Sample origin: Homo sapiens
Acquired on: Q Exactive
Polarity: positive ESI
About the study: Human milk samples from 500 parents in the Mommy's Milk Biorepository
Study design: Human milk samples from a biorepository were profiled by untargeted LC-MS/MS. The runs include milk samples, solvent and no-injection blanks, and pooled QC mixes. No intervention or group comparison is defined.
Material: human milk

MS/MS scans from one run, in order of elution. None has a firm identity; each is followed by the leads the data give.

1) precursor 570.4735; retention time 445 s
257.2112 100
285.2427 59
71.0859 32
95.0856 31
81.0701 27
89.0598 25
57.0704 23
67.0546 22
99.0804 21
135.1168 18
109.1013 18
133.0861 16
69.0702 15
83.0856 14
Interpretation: Best ion formula, uncertain: C33H64NO6+.
Assigned peaks: 285.2427 C17H33O3+; 257.2112 C15H29O3+; 135.1168 C10H15+; 109.1013 C8H13+; 99.0804 C6H11O+; 95.0856 C7H11+; 83.0856 C6H11+; 81.0701 C6H9+; 71.0859 C5H11+; 69.0702 C5H9+; 67.0546 C5H7+; 57.0704 C4H9+

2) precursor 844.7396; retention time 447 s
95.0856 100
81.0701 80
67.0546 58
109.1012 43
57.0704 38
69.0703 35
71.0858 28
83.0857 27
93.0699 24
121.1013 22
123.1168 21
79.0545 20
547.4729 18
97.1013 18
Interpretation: Likely formula C53H94O6 ([M+NH4]+, ion C53H98NO6+).
Assigned peaks: 547.4729 C35H63O4+; 123.1168 C9H15+; 121.1013 C9H13+; 109.1012 C8H13+; 97.1013 C7H13+; 95.0856 C7H11+; 93.0699 C7H9+; 83.0857 C6H11+; 81.0701 C6H9+; 79.0545 C6H7+; 71.0858 C5H11+; 69.0703 C5H9+; 67.0546 C5H7+; 57.0704 C4H9+

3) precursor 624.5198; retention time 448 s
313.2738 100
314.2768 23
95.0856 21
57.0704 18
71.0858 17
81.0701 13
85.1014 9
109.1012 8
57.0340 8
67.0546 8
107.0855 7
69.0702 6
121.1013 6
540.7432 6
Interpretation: Best ion formula, uncertain: C37H70NO6+.
Assigned peaks: 313.2738 C19H37O3+; 121.1013 C9H13+; 109.1012 C8H13+; 107.0855 C8H11+; 95.0856 C7H11+; 85.1014 C6H13+; 81.0701 C6H9+; 71.0858 C5H11+; 69.0702 C5H9+; 67.0546 C5H7+; 57.0704 C4H9+; 57.0340 C3H5O+

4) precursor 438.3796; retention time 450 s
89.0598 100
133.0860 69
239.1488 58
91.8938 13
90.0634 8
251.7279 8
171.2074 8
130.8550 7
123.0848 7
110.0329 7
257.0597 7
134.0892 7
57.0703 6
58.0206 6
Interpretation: Likely formula C23H48O6 ([M+NH4]+, ion C23H52NO6+). Class: Organooxygen compounds.
Candidates for C23H48O6 [M+NH4]+, with the chance of each: 2-[2-[2-[2-(2-tridecoxyethoxy)ethoxy]ethoxy]ethoxy]ethanol, CCCCCCCCCCCCCOCCOCCOCCOCCOCCO (13%); CCCCCCCCCCCC(C)OCCOCCOCCOCCOCCO (in silico) (8%); CCCCCCCC(CCCCC)OCCOCCOCCOCCOCCO (3%); none of these (76%)
Assigned peaks: 239.1488 C10H23O6+; 57.0703 C4H9+

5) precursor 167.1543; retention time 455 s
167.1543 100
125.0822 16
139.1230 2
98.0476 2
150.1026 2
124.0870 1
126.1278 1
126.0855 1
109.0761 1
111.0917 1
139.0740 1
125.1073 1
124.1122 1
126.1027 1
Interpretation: Best ion formula, uncertain: C10H19N2+. Another ion of the same compound would help confirm this.

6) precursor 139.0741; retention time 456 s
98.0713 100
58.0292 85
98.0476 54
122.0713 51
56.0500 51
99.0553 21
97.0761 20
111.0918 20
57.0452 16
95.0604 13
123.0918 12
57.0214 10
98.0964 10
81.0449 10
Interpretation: Fragments with one fitting formula: 122.0713 C6H8N3+, 99.0553 C4H7N2O+, 98.0713 C4H8N3+, 97.0761 C5H9N2+, 95.0604 C5H7N2+, 81.0449 C4H5N2+. Formula: undetermined. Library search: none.

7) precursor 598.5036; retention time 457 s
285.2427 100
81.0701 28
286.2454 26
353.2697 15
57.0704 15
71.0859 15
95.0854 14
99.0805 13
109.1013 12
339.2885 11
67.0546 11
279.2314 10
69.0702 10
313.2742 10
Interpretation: Best ion formula, uncertain: C35H68NO6+.
Assigned peaks: 353.2697 C21H37O4+; 313.2742 C19H37O3+; 285.2427 C17H33O3+; 279.2314 C18H31O2+; 109.1013 C8H13+; 99.0805 C6H11O+; 95.0854 C7H11+; 81.0701 C6H9+; 71.0859 C5H11+; 69.0702 C5H9+; 67.0546 C5H7+; 57.0704 C4H9+

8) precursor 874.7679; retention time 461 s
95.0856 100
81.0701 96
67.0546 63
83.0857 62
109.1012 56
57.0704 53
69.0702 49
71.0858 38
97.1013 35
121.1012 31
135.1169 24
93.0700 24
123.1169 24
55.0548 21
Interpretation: Fragments with one fitting formula: 135.1169 C10H15+, 123.1169 C9H15+, 121.1012 C9H13+, 109.1012 C8H13+, 97.1013 C7H13+, 95.0856 C7H11+, 93.0700 C7H9+, 83.0857 C6H11+, 81.0701 C6H9+, 71.0858 C5H11+, 69.0702 C5H9+, 67.0546 C5H7+, 57.0704 C4H9+, 55.0548 C4H7+. Formula: undetermined. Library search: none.

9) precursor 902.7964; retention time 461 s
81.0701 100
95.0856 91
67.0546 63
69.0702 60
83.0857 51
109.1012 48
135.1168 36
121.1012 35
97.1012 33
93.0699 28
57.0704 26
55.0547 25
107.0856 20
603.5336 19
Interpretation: Fragments with one fitting formula: 135.1168 C10H15+, 121.1012 C9H13+, 109.1012 C8H13+, 107.0856 C8H11+, 97.1012 C7H13+, 95.0856 C7H11+, 93.0699 C7H9+, 83.0857 C6H11+, 81.0701 C6H9+, 69.0702 C5H9+, 67.0546 C5H7+, 57.0704 C4H9+, 55.0547 C4H7+. Formula: undetermined. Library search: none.

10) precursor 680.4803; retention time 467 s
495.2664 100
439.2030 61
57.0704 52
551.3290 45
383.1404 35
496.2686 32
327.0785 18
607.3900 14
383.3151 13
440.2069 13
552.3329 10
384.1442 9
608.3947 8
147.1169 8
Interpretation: Likely formula C42H63O4P ([M+NH4]+, ion C42H67NO4P+). Class: Organic phosphoric acids and derivatives.
Candidates for C42H63O4P [M+NH4]+, with the chance of each: Tris(2,4-di-tert-butylphenyl)phosphate, CC(C)(C)c1ccc(OP(=O)(Oc2ccc(C(C)(C)C)cc2C(C)(C)C)Oc2ccc(C(C)(C)C)cc2C(C)(C)C)c(C(C)(C)C)c1 (30%); tris(3,5-ditert-butylphenyl) phosphate, CC(C)(C)c1cc(OP(=O)(Oc2cc(C(C)(C)C)cc(C(C)(C)C)c2)Oc2cc(C(C)(C)C)cc(C(C)(C)C)c2)cc(C(C)(C)C)c1 (6%); none of these (64%)
Assigned peaks: 607.3900 C38H56O4P+; 551.3290 C34H48O4P+; 495.2664 C30H40O4P+; 439.2030 C26H32O4P+; 383.1404 C22H24O4P+; 327.0785 C18H16O4P+; 147.1169 C11H15+; 57.0704 C4H9+

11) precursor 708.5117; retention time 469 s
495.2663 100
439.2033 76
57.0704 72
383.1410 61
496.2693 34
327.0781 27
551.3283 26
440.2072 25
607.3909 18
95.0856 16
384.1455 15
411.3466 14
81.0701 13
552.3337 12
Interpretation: Fragments with one fitting formula: 95.0856 C7H11+, 81.0701 C6H9+, 57.0704 C4H9+. Formula: undetermined. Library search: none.

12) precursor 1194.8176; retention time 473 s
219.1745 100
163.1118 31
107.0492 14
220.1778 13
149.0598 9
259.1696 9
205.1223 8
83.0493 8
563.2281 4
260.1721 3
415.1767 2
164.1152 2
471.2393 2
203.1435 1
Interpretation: Tentatively Antioxidant 1010, CC(C)(C)c1cc(CCC(=O)OCC(COC(=O)CCc2cc(C(C)(C)C)c(O)c(C(C)(C)C)c2)(COC(=O)CCc2cc(C(C)(C)C)c(O)c(C(C)(C)C)c2)COC(=O)CCc2cc(C(C)(C)C)c(O)c(C(C)(C)C)c2)cc(C(C)(C)C)c1O or a related isomer (C73H108O12, [M+NH4]+).
Candidates for C73H108O12 [M+NH4]+, with the chance of each: Antioxidant 1010, CC(C)(C)c1cc(CCC(=O)OCC(COC(=O)CCc2cc(C(C)(C)C)c(O)c(C(C)(C)C)c2)(COC(=O)CCc2cc(C(C)(C)C)c(O)c(C(C)(C)C)c2)COC(=O)CCc2cc(C(C)(C)C)c(O)c(C(C)(C)C)c2)cc(C(C)(C)C)c1O (46%); none of these (54%)
Assigned peaks: 259.1696 C17H23O2+; 219.1745 C15H23O+; 205.1223 C13H17O2+; 163.1118 C11H15O+; 149.0598 C9H9O2+; 107.0492 C7H7O+; 83.0493 C5H7O+

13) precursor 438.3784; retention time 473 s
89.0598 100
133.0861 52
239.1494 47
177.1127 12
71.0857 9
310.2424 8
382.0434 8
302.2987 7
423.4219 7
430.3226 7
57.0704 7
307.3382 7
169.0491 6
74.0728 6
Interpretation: Likely formula C23H48O6 ([M+NH4]+, ion C23H52NO6+). Class: Organooxygen compounds.
Candidates for C23H48O6 [M+NH4]+, with the chance of each: 2-[2-[2-[2-(2-tridecoxyethoxy)ethoxy]ethoxy]ethoxy]ethanol, CCCCCCCCCCCCCOCCOCCOCCOCCOCCO (19%); CCCCCCCCCCCC(C)OCCOCCOCCOCCOCCO (in silico) (13%); none of these (68%)
Assigned peaks: 239.1494 C10H23O6+; 71.0857 C5H11+; 57.0704 C4H9+

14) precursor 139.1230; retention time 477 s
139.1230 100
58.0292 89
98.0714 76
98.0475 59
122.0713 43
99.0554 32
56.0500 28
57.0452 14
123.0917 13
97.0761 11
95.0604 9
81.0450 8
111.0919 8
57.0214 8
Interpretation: Best ion formula, uncertain: C8H15N2+. A better scan would help confirm this. Much of the strong signal is not assigned to this ion.

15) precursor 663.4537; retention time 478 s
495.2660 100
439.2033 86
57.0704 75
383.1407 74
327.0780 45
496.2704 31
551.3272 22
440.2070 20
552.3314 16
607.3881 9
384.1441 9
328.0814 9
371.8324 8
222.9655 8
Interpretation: Fragments with one fitting formula: 57.0704 C4H9+. Formula: undetermined. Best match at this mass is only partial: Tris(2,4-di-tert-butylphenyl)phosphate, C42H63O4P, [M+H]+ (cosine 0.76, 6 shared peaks).

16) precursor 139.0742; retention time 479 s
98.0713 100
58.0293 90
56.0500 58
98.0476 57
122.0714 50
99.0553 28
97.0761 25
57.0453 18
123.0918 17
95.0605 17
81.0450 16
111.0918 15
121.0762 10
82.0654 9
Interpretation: Fragments with one fitting formula: 122.0714 C6H8N3+, 99.0553 C4H7N2O+, 98.0713 C4H8N3+, 97.0761 C5H9N2+, 95.0605 C5H7N2+, 82.0654 C5H8N+, 81.0450 C4H5N2+. Formula: undetermined. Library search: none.

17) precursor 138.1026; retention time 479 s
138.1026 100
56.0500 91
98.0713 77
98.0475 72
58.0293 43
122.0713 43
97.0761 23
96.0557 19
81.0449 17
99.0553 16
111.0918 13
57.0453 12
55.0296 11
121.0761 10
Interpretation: Likely formula C7H11N3 ([M+H]+, ion C7H12N3+).
Assigned peaks: 138.1026 precursor; 122.0713 C6H8N3+; 121.0761 C7H9N2+; 111.0918 C6H11N2+; 98.0713 C4H8N3+; 97.0761 C5H9N2+; 96.0557 C4H6N3+; 81.0449 C4H5N2+; 57.0453 C2H5N2+; 56.0500 C3H6N+; 55.0296 C2H3N2+

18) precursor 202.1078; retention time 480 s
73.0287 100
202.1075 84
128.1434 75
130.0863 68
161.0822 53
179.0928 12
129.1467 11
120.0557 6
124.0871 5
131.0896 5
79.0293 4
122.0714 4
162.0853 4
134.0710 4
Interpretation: Ion formula C9H16NO4+; adduct and structure open. A better scan would help confirm this.
Assigned peaks: 202.1075 precursor; 130.0863 C6H12NO2+; 73.0287 C3H5O2+

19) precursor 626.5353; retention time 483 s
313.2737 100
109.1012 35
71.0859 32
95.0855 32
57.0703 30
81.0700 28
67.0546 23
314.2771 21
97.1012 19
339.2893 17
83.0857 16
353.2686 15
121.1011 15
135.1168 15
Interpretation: Likely formula C37H68O6 ([M+NH4]+, ion C37H72NO6+). Class: Glycerolipids.
Assigned peaks: 353.2686 C21H37O4+; 339.2893 C21H39O3+; 313.2737 C19H37O3+; 135.1168 C10H15+; 121.1011 C9H13+; 109.1012 C8H13+; 97.1012 C7H13+; 95.0855 C7H11+; 83.0857 C6H11+; 81.0700 C6H9+; 71.0859 C5H11+; 67.0546 C5H7+; 57.0703 C4H9+

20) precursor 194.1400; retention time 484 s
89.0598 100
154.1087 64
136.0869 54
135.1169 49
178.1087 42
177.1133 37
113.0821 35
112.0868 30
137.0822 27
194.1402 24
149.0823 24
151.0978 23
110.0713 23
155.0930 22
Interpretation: Best ion formula, uncertain: C9H16N5+.
Assigned peaks: 194.1402 precursor; 178.1087 C8H12N5+; 154.1087 C6H12N5+; 151.0978 C7H11N4+; 149.0823 C7H9N4+; 137.0822 C6H9N4+; 136.0869 C7H10N3+; 113.0821 C4H9N4+; 112.0868 C5H10N3+; 110.0713 C5H8N3+

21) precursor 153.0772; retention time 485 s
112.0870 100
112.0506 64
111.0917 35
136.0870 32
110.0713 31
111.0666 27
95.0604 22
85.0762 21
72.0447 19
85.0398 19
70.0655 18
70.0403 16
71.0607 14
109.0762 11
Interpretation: Best ion formula, uncertain: C6H9N4O+.
Assigned peaks: 112.0506 C4H6N3O+; 111.0666 C4H7N4+; 110.0713 C5H8N3+; 95.0604 C5H7N2+; 85.0762 C4H9N2+; 85.0398 C3H5N2O+; 72.0447 C3H6NO+; 71.0607 C3H7N2+; 70.0655 C4H8N+

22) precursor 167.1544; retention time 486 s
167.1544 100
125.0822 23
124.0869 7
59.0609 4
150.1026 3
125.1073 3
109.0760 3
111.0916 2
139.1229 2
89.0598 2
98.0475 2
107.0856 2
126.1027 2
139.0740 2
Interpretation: Best ion formula, uncertain: C10H19N2+. Another ion of the same compound would help confirm this.

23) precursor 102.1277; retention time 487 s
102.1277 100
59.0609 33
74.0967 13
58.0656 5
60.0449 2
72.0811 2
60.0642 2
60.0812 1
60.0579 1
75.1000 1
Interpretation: Ion formula C6H16N+; adduct and structure open.

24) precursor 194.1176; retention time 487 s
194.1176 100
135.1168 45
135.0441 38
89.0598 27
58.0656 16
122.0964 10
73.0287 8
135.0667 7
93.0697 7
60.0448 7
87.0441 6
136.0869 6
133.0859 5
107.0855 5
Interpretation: Ion formula C11H16NO2+; adduct and structure open. A better scan would help confirm this.
Candidates, with the chance of each: 3,4-Methylenedioxy-N-methylamphetamine (MDMA), CNC(C)Cc1ccc2c(c1)OCO2 as [M+H]+ (30%); 1,3-Benzodioxolylbutanamine, CCC(N)Cc1ccc2c(c1)OCO2 as [M+H]+ (4%); (3-carboxyphenyl)methyl-trimethylazanium, C[N+](C)(C)Cc1cccc(C(=O)O)c1 as [M]+ (3%); (4-carboxyphenyl)methyl-trimethylazanium, C[N+](C)(C)Cc1ccc(C(=O)O)cc1 as [M]+ (3%); none of these (60%)
Assigned peaks: 194.1176 precursor; 135.1168 C10H15+; 135.0441 C8H7O2+; 122.0964 C8H12N+; 107.0855 C8H11+; 93.0697 C7H9+; 87.0441 C4H7O2+; 73.0287 C3H5O2+; 60.0448 C2H6NO+; 58.0656 C3H8N+

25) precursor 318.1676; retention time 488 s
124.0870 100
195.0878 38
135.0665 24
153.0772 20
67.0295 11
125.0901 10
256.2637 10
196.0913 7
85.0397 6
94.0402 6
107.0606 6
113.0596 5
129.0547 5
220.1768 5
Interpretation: Fragments with one fitting formula: 153.0772 C6H9N4O+, 135.0665 C6H7N4+, 129.0547 C6H9O3+, 124.0870 C6H10N3+, 113.0596 C6H9O2+, 107.0606 C6H7N2+, 94.0402 C4H4N3+, 85.0397 C3H5N2O+, 67.0295 C3H3N2+. Ranked ion formulas (unconfirmed): C14H20N7O2+ (63% of fragment height). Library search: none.

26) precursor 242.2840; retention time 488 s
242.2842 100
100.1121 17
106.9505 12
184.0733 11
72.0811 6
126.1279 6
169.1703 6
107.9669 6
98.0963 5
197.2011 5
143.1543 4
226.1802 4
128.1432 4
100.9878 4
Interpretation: Fragments with one fitting formula: 128.1432 C8H18N+, 100.1121 C6H14N+, 72.0811 C4H10N+. Formula: undetermined. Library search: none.

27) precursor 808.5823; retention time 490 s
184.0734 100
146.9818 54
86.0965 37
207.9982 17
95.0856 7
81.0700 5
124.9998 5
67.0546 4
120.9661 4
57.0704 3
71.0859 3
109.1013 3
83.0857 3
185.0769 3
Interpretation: Best ion formula, uncertain: C44H84NNaO8P+.
Assigned peaks: 207.9982 C3H8NNaO6P+; 146.9818 C2H5NaO4P+; 95.0856 C7H11+; 86.0965 C5H12N+; 81.0700 C6H9+; 67.0546 C5H7+

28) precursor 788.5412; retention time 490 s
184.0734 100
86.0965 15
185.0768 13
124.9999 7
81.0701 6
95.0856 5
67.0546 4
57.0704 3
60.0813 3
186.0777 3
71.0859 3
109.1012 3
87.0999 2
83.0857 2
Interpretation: Likely the lipid PS 36:2 (C42H78NO10P, [M+H]+).
Assigned peaks: 184.0734 C5H15NO4P+; 124.9999 C2H6O4P+; 95.0856 C7H11+; 86.0965 C5H12N+; 81.0701 C6H9+

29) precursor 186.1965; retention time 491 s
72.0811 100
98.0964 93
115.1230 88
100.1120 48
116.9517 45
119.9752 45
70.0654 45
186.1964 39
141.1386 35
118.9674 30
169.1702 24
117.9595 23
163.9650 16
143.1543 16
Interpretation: Likely formula C10H23N3 ([M+H]+, ion C10H24N3+).
Assigned peaks: 186.1964 precursor; 169.1702 C10H21N2+; 143.1543 C8H19N2+; 141.1386 C8H17N2+; 115.1230 C6H15N2+; 100.1120 C6H14N+; 98.0964 C6H12N+; 72.0811 C4H10N+; 70.0654 C4H8N+
